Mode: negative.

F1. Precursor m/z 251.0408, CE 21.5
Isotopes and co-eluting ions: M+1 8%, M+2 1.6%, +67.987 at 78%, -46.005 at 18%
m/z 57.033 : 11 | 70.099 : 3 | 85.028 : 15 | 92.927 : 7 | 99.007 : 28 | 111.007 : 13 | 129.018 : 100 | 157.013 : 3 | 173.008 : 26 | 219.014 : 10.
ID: The ion is C8H11O9-. RT 0.8 min.

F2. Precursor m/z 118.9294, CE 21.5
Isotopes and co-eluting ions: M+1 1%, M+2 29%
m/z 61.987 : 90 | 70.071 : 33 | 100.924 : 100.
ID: Likely inorganic or metal-containing ion. This scan alone may not settle the call. RT 0.8 min.

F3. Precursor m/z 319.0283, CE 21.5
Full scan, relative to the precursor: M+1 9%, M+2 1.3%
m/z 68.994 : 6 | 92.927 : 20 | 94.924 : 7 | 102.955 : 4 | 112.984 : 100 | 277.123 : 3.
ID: Best ion formula, uncertain: C9H12NaO11-. Another ion of the same compound would help confirm this. RT 0.8 min.

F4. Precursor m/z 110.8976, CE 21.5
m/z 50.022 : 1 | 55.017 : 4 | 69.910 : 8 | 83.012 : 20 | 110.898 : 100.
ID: Likely inorganic or metal-containing ion. This scan alone may not settle the call. RT 0.9 min.

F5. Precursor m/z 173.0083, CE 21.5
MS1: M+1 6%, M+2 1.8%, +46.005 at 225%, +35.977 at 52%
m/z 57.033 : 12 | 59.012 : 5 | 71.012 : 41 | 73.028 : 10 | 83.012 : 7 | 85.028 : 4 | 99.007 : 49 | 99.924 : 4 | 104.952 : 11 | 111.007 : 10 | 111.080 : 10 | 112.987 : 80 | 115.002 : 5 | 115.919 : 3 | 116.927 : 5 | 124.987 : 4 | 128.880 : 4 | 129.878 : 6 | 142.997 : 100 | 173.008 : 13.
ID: Neutral losses: CH2O to 142.997, C2H4O2 to 112.987, C2H2O3 to 99.007. RT 0.9 min.

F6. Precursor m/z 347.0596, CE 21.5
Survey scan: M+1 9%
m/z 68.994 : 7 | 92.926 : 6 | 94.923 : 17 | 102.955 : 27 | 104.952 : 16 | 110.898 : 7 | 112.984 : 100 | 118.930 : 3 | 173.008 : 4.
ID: Best ion formula, uncertain: C11H14F3O9-. Another ion of the same compound would help confirm this. RT 0.9 min.

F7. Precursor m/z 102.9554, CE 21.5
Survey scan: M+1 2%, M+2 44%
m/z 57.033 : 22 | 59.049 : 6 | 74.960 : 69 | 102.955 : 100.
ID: Likely inorganic or metal-containing ion. This scan alone may not settle the call. RT 0.9 min.

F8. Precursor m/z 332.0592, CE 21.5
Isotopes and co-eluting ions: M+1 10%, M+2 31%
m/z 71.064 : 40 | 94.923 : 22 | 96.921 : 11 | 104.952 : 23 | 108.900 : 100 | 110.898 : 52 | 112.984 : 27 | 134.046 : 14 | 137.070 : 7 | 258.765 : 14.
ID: Best ion formula, uncertain: C11H15ClN5O3S-. This scan alone may not settle the call. Some main peaks are unassigned, so the spectrum may be mixed. RT 0.9 min.

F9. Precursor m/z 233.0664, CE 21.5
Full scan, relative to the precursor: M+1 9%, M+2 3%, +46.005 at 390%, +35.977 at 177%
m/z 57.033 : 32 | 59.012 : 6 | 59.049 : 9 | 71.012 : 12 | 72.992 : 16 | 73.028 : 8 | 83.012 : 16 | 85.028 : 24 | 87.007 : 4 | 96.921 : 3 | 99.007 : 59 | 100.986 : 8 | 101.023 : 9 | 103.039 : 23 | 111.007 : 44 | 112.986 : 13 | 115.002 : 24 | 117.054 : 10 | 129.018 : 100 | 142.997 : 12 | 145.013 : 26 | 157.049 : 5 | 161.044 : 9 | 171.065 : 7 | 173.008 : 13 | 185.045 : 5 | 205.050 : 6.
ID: C9H13O7-; most likely C9H14O7 as [M-H]-. No structure assigned. RT 0.9 min.

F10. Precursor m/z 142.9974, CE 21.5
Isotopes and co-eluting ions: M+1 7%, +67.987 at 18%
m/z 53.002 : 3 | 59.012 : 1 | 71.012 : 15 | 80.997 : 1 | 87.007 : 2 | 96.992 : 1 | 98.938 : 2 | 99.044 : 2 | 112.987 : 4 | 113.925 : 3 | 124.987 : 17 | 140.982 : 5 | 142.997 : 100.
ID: Neutral losses: H2O to 124.987, CH2O to 112.987. RT 0.9 min.

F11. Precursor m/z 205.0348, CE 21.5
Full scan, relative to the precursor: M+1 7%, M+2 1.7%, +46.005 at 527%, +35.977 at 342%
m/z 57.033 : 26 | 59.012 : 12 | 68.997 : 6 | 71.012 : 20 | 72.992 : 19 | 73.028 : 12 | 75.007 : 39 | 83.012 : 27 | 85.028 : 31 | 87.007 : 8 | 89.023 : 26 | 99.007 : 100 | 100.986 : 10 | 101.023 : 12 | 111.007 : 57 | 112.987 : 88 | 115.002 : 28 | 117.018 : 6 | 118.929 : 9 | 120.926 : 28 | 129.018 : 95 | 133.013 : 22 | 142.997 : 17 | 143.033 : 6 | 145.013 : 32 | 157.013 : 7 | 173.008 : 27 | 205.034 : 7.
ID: Best ion formula, uncertain: C7H9O7-. Another ion of the same compound would help confirm this. RT 0.9 min.

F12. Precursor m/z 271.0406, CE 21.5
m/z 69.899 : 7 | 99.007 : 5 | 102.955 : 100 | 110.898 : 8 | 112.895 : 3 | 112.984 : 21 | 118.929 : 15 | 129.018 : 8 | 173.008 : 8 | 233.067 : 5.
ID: Best ion formula, uncertain: C9H14ClO7-. What was isolated is the M+2 isotope of that ion. The spectrum may be mixed. RT 0.9 min.

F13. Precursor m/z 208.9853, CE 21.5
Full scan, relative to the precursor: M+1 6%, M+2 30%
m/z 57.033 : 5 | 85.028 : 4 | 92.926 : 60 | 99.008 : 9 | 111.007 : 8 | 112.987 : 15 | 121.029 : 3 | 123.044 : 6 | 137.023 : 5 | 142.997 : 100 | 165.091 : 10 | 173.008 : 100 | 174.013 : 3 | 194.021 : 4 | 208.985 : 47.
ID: Best ion formula, uncertain: C6H6ClO6-. Another ion of the same compound would help confirm this. RT 0.9 min.

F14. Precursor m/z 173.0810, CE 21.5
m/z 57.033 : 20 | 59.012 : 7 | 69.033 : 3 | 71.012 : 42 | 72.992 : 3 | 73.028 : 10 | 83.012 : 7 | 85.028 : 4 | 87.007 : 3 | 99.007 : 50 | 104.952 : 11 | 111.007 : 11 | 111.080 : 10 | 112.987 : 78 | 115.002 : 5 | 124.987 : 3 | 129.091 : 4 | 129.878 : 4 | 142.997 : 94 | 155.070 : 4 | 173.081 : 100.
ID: Likely inorganic or metal-containing ion. This scan alone may not settle the call. The spectrum may be mixed. RT 0.9 min.

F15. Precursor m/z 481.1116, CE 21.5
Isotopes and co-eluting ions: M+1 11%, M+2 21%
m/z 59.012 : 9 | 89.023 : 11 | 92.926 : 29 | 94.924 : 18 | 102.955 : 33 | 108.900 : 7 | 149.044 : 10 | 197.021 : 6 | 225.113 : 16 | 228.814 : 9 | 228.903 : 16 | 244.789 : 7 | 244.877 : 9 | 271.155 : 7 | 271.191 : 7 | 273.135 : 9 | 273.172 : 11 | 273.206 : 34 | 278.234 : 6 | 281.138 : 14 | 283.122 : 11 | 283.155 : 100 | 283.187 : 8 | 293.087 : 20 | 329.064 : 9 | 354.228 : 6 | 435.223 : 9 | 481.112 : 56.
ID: Best ion formula, uncertain: C19H26ClO12-. RT 0.9 min.

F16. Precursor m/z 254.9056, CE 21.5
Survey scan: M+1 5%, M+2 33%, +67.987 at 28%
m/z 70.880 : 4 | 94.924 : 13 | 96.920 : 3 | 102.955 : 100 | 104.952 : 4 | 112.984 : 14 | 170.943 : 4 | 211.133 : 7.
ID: Likely inorganic or metal-containing ion. RT 0.9 min.

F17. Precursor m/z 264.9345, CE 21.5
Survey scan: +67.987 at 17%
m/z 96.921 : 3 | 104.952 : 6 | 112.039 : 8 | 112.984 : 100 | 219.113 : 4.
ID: Probably not a sample metabolite as such: salt cluster ion, C4H4O8Na2K-. RT 0.9 min.

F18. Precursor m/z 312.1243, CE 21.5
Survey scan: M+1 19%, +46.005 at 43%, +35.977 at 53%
m/z 92.926 : 7 | 94.924 : 5 | 96.921 : 1 | 102.955 : 4 | 134.046 : 17 = C4H8NO4- (C14H10 lost) | 135.044 : 1 | 148.052 : 1 | 149.059 : 1 | 178.050 : 3 | 266.091 : 1 | 297.101 : 11 = C17H15NO4-• | 312.124 : 100 = precursor.
ID: [M-H]- of C18H19NO4; a weak lead is feruloyltyramine, COc1cc(C=CC(=O)NCCc2ccc(O)cc2)ccc1O or something close to it. This scan alone may not settle the call. RT 0.9 min.
Chance of each structure for C18H19NO4 [M-H]-: feruloyltyramine, COc1cc(C=CC(=O)NCCc2ccc(O)cc2)ccc1O 0.19; N-Caffeoyl O-methyltyramine, COc1ccc(CCNC(=O)C=Cc2ccc(O)c(O)c2)cc1 0.14; COc1ccc(C=CC(=O)NCCc2ccc(O)cc2)cc1O 0.05; none of these 0.62

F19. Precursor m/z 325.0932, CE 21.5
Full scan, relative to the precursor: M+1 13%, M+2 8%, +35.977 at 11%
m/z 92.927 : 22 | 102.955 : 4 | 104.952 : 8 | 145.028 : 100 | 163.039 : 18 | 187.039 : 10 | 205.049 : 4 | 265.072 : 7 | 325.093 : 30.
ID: Best ion formula, uncertain: C15H17O8-. This scan alone may not settle the call. RT 0.9 min.

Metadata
Source: Solanum lycopersicum
MS platform: Thermo Q Exactive Plus Orbitrap
Preparation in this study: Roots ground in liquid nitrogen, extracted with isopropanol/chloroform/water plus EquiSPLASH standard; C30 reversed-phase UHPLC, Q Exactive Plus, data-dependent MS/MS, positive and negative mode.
Run details: method: C30 reversed phase, negative mode; strain: Moneymaker; material: roots; extract: isopropanol/chloroform/methanol lipid extraction; treatment: control (no waterlogging)
Dataset: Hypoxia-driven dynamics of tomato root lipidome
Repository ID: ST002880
